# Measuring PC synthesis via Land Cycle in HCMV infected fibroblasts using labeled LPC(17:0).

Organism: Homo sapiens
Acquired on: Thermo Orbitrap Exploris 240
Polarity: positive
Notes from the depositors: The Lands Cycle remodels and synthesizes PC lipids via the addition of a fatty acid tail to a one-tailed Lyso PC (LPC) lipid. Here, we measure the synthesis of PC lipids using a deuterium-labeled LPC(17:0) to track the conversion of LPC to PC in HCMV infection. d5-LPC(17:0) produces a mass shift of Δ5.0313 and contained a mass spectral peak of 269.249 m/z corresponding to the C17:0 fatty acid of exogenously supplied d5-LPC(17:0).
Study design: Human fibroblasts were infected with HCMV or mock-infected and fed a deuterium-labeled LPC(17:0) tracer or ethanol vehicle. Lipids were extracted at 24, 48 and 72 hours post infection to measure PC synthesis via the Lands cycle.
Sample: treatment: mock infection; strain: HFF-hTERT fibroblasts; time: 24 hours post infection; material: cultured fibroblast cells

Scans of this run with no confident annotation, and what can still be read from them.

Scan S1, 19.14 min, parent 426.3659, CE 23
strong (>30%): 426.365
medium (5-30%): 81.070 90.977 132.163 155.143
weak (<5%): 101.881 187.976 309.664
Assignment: Ion formula C26H49O4+; adduct and structure open. The selected precursor is its M+1 isotope peak.

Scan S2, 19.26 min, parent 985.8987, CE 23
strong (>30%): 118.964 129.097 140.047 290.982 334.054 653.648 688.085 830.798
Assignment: Best ion formula, uncertain: C63H118NO6+. The selected precursor is its M+1 isotope peak.

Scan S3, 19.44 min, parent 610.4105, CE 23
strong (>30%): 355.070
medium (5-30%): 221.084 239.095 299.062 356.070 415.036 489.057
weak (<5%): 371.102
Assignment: Likely siloxane background ion. (p = 0.95) The spectrum may be mixed.
